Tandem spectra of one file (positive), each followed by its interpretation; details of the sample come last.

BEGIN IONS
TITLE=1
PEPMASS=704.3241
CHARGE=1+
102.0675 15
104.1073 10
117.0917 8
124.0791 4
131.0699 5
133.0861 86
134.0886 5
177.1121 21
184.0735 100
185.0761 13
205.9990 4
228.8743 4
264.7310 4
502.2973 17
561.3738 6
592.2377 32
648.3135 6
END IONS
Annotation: By mass alone: 133.0861 C6H13O3+, 117.0917 C6H13O2+, 104.1073 C5H14NO+. tR 599 s.

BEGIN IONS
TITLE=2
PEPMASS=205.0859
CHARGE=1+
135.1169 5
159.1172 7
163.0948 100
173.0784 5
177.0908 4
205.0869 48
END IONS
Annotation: Best ion formula, uncertain: C12H13O3+. A better scan would help confirm this. tR 600 s.

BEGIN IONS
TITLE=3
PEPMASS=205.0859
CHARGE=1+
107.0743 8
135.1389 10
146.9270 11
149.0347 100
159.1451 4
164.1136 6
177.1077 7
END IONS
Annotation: Best ion formula, uncertain: C12H13O3+. Some main peaks are unassigned, so the spectrum may be mixed. tR 601 s.

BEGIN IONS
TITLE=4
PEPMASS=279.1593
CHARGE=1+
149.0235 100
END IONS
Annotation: C16H23O4+; most likely C16H22O4 as [M+H]+. No structure assigned. Likely class: Benzene and substituted derivatives. A better scan would help confirm this. (p = 0.82). tR 611 s.
Candidates for C16H22O4 [M+H]+, with the chance of each: Dibutyl phthalate, CCCCOC(=O)c1ccccc1C(=O)OCCCC (32%) | Octyl hydrogen phthalate, CCCCCCCCOC(=O)c1ccccc1C(=O)O (5%) | Diisobutyl phthalate, CC(C)COC(=O)c1ccccc1C(=O)OCC(C)C (4%) | none of these (59%)
Fragment ions: 149.0235: C8H5O3+ (loss of C8H18O)

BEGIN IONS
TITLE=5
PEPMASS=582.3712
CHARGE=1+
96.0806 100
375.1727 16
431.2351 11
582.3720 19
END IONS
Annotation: By mass alone: 96.0806 C6H10N+. Formula candidates: C35H53NO4P+ (100% of fragment height). tR 611 s.

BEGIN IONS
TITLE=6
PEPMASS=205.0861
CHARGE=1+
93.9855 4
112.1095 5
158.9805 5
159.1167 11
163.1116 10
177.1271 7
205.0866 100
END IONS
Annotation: Best ion formula, uncertain: C12H13O3+. A better scan would help confirm this. tR 612 s.

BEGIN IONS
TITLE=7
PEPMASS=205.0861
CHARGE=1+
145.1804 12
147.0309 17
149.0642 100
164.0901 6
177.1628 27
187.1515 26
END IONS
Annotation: Best ion formula, uncertain: C12H13O3+. A better scan would help confirm this. Some main peaks are unassigned, so the spectrum may be mixed. tR 613 s.

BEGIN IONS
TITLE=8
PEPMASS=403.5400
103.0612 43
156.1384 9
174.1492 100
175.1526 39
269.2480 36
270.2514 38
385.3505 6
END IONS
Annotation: By mass alone: 174.1492 C9H20NO2+, 156.1384 C9H18NO+. tR 622 s.

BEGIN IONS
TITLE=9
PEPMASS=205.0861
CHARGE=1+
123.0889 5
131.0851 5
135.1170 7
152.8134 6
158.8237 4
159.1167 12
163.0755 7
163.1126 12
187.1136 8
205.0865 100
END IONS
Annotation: Best ion formula, uncertain: C12H13O3+. tR 625 s.

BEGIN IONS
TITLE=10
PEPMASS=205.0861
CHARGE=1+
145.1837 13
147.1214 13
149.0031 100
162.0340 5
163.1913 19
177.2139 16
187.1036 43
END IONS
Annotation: Best ion formula, uncertain: C12H13O3+. A better scan would help confirm this. Some main peaks are unassigned, so the spectrum may be mixed. tR 625 s.

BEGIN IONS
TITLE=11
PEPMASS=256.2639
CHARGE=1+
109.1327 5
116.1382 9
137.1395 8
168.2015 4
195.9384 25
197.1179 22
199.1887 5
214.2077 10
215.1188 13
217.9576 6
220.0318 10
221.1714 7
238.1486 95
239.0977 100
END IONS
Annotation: Best ion formula, uncertain: C16H34NO+. A better scan would help confirm this. tR 627 s.

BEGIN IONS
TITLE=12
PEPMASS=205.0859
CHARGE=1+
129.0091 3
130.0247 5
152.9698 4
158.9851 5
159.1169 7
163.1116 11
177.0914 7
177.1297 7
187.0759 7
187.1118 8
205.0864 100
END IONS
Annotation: Best ion formula, uncertain: C12H13O3+. A better scan would help confirm this. tR 634 s.

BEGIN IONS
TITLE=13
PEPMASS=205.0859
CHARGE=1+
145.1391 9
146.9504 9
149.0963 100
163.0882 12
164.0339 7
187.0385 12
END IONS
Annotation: C12H13O3+; most likely C12H12O3 as [M+H]+. No structure assigned. (p = 0.72). tR 635 s.
Candidates for C12H12O3 [M+H]+, with the chance of each: 4-ethyl-7-methoxycoumarin, CCc1cc(=O)oc2cc(OC)ccc12 (35%) | CC(C)=C1C2C=CC1C1C(=O)OC(=O)C21 (3%) | none of these (62%)
Fragment ions: 149.0963: C10H13O+ (loss of C2O2)

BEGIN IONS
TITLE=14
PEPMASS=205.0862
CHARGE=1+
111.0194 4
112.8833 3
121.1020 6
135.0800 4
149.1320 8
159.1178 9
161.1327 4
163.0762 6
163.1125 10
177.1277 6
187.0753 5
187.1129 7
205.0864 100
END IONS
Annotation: Best ion formula, uncertain: C12H13O3+. A better scan would help confirm this. tR 643 s.

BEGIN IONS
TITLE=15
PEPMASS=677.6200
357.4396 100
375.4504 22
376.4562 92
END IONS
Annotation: Best ion formula, uncertain: C40H82N2NaO4+. Another ion of the same compound would help confirm this. tR 650 s.

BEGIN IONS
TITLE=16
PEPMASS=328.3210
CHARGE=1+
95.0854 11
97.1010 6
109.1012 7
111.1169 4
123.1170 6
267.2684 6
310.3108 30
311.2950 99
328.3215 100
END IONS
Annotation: Likely NAE 18:0, CCCCCCCCCCCCCCCCCC(=O)NCCO or a close isomer (C20H41NO2, [M+H]+). Likely class: Organonitrogen compounds. (p = 0.70). tR 653 s.
Candidates for C20H41NO2 [M+H]+, with the chance of each: NAE 18:0, CCCCCCCCCCCCCCCCCC(=O)NCCO (70%) | none of these (30%)
Fragment ions: 328.3215: precursor | 311.2950: C20H39O2+ (loss of NH3) | 310.3108: C20H40NO+ (loss of H2O) | 267.2684: C18H35O+ (loss of C2H7NO) | 123.1170: C9H15+ | 111.1169: C8H15+ | 109.1012: C8H13+ | 97.1010: C7H13+ | 95.0854: C7H11+

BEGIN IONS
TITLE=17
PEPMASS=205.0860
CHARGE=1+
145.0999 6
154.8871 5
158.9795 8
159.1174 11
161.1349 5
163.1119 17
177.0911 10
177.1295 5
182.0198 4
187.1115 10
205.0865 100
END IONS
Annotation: Best ion formula, uncertain: C12H13O3+. A better scan would help confirm this. tR 655 s.

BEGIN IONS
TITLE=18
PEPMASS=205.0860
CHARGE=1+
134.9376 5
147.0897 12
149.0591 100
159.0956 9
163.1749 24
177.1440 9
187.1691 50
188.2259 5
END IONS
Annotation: Best ion formula, uncertain: C12H13O3+. A better scan would help confirm this. (p = 0.71). tR 655 s.
Fragment ions: 149.0591: C9H9O2+ (loss of C3H4O)

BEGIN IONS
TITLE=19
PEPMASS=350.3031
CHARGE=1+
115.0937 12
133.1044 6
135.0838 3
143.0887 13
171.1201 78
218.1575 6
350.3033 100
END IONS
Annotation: Best ion formula, uncertain: C20H41NNaO2+. Another ion of the same compound would help confirm this. Some main peaks are unassigned, so the spectrum may be mixed. tR 657 s.

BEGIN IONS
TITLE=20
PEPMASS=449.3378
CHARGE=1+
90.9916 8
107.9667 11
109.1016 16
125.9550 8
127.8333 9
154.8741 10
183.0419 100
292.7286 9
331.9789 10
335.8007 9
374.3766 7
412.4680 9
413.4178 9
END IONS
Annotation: Best ion formula, uncertain: C26H45N2O4+. A better scan would help confirm this. tR 662 s.

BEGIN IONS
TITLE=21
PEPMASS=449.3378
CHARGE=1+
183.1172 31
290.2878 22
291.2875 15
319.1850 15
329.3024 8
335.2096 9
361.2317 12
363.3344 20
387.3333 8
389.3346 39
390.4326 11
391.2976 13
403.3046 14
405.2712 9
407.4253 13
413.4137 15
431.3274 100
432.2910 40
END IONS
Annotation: Best ion formula, uncertain: C26H45N2O4+. tR 663 s.

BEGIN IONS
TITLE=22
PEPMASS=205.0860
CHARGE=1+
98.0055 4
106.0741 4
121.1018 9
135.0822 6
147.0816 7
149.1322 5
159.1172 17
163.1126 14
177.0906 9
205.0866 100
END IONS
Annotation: Best ion formula, uncertain: C12H13O3+. tR 669 s.

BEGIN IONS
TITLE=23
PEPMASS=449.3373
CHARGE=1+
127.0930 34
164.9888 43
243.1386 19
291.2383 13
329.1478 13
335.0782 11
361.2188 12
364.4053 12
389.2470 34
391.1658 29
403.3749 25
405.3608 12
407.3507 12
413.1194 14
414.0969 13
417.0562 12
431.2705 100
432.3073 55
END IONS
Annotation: Best ion formula, uncertain: C26H45N2O4+. A better scan would help confirm this. Some main peaks are unassigned, so the spectrum may be mixed. tR 672 s.

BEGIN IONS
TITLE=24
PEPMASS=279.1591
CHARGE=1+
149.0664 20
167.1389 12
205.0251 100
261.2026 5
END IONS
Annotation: Best ion formula, uncertain: C16H23O4+. Some main peaks are unassigned, so the spectrum may be mixed. tR 675 s.

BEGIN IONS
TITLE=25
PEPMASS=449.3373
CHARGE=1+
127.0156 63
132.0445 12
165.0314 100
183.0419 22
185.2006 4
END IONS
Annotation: Best ion formula, uncertain: C26H45N2O4+. A better scan would help confirm this. Some main peaks are unassigned, so the spectrum may be mixed. tR 682 s.

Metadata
MS platform: LTQ Velos ETD
Run type: pooled QC
Method: LC-MS/MS lipidomics, positive mode
Title: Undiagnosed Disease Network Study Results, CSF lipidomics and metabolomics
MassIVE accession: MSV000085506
